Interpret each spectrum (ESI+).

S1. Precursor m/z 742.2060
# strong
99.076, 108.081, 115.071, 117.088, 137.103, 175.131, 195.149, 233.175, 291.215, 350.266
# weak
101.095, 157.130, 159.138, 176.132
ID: Small ions: 108.081 C7H10N+. RT = 6.9 min

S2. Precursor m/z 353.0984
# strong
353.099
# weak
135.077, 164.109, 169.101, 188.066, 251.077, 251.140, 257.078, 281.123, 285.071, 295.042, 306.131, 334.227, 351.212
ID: Ion formula probably C18H18NaO6+. This ion alone may not settle the call. RT = 3.8 min

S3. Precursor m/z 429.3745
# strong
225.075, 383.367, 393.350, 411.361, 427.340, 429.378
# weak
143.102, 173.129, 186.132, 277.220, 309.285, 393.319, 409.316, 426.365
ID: Ion formula probably C29H49O2+. This scan alone may not settle the call. Some main peaks are unassigned, so the spectrum may be mixed. RT = 5.1 min

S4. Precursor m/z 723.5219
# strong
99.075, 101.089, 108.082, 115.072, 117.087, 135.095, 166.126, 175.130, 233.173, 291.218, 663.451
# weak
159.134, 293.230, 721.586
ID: Small ions: 108.082 C7H10N+. RT = 6.2 min

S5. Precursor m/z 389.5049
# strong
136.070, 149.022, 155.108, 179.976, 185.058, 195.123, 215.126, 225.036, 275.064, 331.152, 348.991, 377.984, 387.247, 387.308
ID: Unknown. RT = 7.0 min

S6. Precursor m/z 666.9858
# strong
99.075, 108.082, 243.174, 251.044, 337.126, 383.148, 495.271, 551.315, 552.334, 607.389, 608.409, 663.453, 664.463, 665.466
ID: Small ions: 108.082 C7H10N+. RT = 6.6 min

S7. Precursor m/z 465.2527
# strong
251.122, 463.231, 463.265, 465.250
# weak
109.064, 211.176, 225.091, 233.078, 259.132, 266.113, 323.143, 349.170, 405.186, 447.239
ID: Neutral losses: H2O to 447.239. RT = 3.3 min

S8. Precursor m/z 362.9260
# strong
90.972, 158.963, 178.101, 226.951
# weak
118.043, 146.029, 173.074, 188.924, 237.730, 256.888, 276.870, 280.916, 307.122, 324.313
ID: Reads as inorganic or metal-containing ion. Confidence 0.80. RT = 7.5 min

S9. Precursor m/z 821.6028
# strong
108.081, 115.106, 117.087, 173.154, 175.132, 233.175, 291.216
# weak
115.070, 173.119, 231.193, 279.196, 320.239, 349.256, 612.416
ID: Small ions: 173.154 C10H21O2+, 108.081 C7H10N+. RT = 6.5 min

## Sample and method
Source: Homo sapiens
Instrument: maXis
Clinical group: healthy
Material: skin
Title: DrugMetabolism
